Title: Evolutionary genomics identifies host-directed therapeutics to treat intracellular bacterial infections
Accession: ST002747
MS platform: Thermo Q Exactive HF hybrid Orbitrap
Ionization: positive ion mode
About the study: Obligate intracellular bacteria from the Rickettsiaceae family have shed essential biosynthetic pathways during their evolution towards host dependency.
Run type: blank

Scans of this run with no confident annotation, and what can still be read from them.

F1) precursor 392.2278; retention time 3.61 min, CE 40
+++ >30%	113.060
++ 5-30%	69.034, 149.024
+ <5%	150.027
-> Tentatively C=C(C)C(=O)OCCOCCOCCOCCOCCOC(=O)C(=C)C (C18H30O8, [M+NH4]+).
Fragment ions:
149.024 = C8H5O3+
113.060 = C6H9O2+
69.034 = C4H5O+
Possible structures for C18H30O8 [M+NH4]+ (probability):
C=C(C)C(=O)OCCOCCOCCOCCOCCOC(=O)C(=C)C 69%
something else 31%

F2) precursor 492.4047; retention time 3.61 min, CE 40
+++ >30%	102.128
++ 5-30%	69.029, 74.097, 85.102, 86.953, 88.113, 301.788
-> Ion formula probably C30H54NO4+.
Fragment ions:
85.102 = C6H13+

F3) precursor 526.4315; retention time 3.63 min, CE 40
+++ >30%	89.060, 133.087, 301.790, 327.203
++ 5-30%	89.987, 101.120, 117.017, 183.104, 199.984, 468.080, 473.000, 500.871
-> Ion C27H60NO8+, likely [M+NH4]+ of C27H56O8; structure open. Likely class: Organooxygen compounds.
Fragment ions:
327.203 = C14H31O8+ (loss of C13H29N)
Possible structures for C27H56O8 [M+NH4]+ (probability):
CCCCCCCCCCCCCOCCOCCOCCOCCOCCOCCOCCO 26%
CCCCCCCCCCCC(C)OCCOCCOCCOCCOCCOCCOCCO (in silico) 6%
something else 68%

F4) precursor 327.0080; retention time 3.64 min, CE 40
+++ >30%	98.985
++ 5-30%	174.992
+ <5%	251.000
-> Ion formula probably C9H19Cl3O4P+. Likely class: Organic phosphoric acids and derivatives.
Possible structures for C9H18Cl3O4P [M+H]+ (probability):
Tris(1-chloro-2-propyl)phosphate, CC(CCl)OP(=O)(OC(C)CCl)OC(C)CCl 30%
Tris(2-chloropropyl) phosphate, CC(Cl)COP(=O)(OCC(C)Cl)OCC(C)Cl 4%
something else 66%

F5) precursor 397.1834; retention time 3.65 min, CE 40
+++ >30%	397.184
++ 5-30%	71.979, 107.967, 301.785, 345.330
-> Composition C18H30NaO8+; not identified further. This ion alone may not settle the call.

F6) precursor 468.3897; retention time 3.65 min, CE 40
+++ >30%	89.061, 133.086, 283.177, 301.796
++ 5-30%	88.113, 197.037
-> Ion formula probably C24H54NO7+. Likely class: Organooxygen compounds.
Fragment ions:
283.177 = C12H27O7+ (loss of C12H27N)

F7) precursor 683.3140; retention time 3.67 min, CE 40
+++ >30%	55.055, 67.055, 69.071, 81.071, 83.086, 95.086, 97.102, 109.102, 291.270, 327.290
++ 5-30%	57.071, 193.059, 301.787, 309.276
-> Low-mass fragments fit 109.102 C8H13+, 97.102 C7H13+, 95.086 C7H11+, 83.086 C6H11+, 81.071 C6H9+, 69.071 C5H9+. No formula scored well. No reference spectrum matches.

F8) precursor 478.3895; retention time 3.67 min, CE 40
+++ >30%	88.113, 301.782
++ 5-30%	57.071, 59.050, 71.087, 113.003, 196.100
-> Ion formula probably C29H52NO4+.
Fragment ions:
88.113 = C5H14N+
71.087 = C5H11+
59.050 = C3H7O+
57.071 = C4H9+

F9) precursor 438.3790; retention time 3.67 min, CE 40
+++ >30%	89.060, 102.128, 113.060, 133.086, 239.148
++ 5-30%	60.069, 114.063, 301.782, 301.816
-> Ion formula probably C23H52NO6+. Likely class: Organooxygen compounds.
Fragment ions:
113.060 = C6H9O2+

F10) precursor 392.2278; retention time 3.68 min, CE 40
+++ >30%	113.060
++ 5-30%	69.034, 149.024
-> Tentatively C=C(C)C(=O)OCCOCCOCCOCCOCCOC(=O)C(=C)C (C18H30O8, [M+NH4]+).
Fragment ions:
149.024 = C8H5O3+
113.060 = C6H9O2+
69.034 = C4H5O+
Possible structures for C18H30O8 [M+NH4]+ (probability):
C=C(C)C(=O)OCCOCCOCCOCCOCCOC(=O)C(=C)C 68%
something else 32%

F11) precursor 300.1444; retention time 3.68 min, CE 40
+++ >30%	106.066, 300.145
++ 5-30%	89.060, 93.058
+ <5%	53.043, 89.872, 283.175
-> Candidate ion formulas, none certain: C14H22NO6+ (70% of fragment height). If C14H22NO6+: assigned ions: 106.066 C7H8N+, 89.060 C4H9O2+. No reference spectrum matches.

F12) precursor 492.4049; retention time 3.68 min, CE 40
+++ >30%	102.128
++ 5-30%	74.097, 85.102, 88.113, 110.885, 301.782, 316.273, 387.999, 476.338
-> Ion formula probably C30H54NO4+.
Fragment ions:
85.102 = C6H13+

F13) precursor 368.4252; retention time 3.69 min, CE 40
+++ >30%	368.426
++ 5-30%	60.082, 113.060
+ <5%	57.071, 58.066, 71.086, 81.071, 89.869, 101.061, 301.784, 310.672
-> [M]+ of C25H54N; probably docosyl(trimethyl)azanium, CCCCCCCCCCCCCCCCCCCCCC[N+](C)(C)C or a near isomer. Likely class: Organonitrogen compounds.
Fragment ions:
368.426 = C25H54N+ (precursor)
71.086 = C5H11+
60.082 = C3H10N+
58.066 = C3H8N+
57.071 = C4H9+
Possible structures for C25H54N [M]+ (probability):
docosyl(trimethyl)azanium, CCCCCCCCCCCCCCCCCCCCCC[N+](C)(C)C 71%
something else 29%

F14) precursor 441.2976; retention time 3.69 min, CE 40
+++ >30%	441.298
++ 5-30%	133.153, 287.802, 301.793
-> Composition C26H42NaO4+; not identified further. This ion alone may not settle the call.

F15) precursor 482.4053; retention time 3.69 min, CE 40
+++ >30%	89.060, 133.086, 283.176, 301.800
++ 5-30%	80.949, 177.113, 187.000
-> Ion C25H56NO7+, likely [M+NH4]+ of C25H52O7; structure open. Likely class: Organooxygen compounds.
Fragment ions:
283.176 = C12H27O7+ (loss of C13H29N)
Possible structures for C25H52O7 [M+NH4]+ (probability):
CCCCCCCCCCCCCOCCOCCOCCOCCOCCOCCO 28%
CCCCCCCCCCCC(C)OCCOCCOCCOCCOCCOCCO (in silico) 6%
something else 66%

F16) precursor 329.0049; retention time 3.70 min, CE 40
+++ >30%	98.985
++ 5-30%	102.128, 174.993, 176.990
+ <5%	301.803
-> Ion formula probably C9H19Cl3O4P+. What was isolated is the M+2 isotope of that ion.

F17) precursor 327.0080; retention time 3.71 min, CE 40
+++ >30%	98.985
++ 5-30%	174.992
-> Ion formula probably C9H19Cl3O4P+.

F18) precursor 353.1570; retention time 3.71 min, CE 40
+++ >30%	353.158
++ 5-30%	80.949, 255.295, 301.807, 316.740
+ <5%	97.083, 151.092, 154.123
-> Ion formula probably C16H26NaO7+. This ion alone may not settle the call.

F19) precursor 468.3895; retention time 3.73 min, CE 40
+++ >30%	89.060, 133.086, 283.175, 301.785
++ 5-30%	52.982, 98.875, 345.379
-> Ion formula probably C24H54NO7+. The call may need more than this one scan.

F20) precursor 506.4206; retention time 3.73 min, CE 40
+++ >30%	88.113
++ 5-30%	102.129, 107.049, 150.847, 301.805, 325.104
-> Candidate ion formulas, none certain: C31H56NO4+ (59% of fragment height). Top candidate: [M+H]+ of C31H55NO4. If C31H56NO4+: fragments: 107.049 C7H7O+, 102.129 C6H16N+, 88.113 C5H14N+. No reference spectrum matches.

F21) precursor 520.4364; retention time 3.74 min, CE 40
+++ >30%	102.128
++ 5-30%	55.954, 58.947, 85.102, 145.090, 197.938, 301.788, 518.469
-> Candidate ion formulas, none certain: C32H58NO4+ (48% of fragment height). If C32H58NO4+: fragments: 102.128 C6H16N+, 85.102 C6H13+. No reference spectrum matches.

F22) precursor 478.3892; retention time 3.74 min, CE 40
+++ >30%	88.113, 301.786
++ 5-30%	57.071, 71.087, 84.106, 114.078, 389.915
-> Ion formula probably C29H52NO4+.
Fragment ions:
88.113 = C5H14N+
71.087 = C5H11+
57.071 = C4H9+

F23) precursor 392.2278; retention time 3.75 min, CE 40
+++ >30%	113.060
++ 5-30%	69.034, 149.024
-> Tentatively C=C(C)C(=O)OCCOCCOCCOCCOCCOC(=O)C(=C)C (C18H30O8, [M+NH4]+).
Fragment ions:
149.024 = C8H5O3+
113.060 = C6H9O2+
69.034 = C4H5O+
Possible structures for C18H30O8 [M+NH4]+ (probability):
C=C(C)C(=O)OCCOCCOCCOCCOCCOC(=O)C(=C)C 68%
something else 32%

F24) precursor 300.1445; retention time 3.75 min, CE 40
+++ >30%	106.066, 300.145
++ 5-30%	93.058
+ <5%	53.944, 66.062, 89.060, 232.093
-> Low-mass fragments fit 106.066 C7H8N+, 89.060 C4H9O2+. Candidate ion formulas, none certain: C14H22NO6+ (69% of fragment height). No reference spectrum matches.

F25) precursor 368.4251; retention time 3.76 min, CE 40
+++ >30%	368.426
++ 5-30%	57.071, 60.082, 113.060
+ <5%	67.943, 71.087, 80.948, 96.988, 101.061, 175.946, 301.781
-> Tentatively docosyl(trimethyl)azanium, CCCCCCCCCCCCCCCCCCCCCC[N+](C)(C)C or a related isomer (C25H54N, [M]+).
Fragment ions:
368.426 = C25H54N+ (precursor)
71.087 = C5H11+
60.082 = C3H10N+
57.071 = C4H9+
Possible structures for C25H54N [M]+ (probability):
docosyl(trimethyl)azanium, CCCCCCCCCCCCCCCCCCCCCC[N+](C)(C)C 70%
something else 30%

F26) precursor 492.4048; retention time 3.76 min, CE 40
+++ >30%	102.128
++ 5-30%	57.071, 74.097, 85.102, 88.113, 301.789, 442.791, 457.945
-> Ion formula probably C30H54NO4+.
Fragment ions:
85.102 = C6H13+
57.071 = C4H9+

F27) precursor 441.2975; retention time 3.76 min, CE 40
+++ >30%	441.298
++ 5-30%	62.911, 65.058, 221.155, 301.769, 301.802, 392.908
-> Composition C26H42NaO4+; not identified further. This ion alone may not settle the call.

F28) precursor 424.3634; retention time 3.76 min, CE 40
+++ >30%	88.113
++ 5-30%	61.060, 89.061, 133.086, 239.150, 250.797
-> Ion formula probably C22H50NO6+. Likely class: Organooxygen compounds.
Fragment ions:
239.150 = C10H23O6+ (loss of C12H27N)

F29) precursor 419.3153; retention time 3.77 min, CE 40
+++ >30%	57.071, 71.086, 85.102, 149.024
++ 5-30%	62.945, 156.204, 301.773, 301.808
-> Low-mass fragments fit 85.102 C6H13+, 71.086 C5H11+. No formula scored well. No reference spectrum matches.
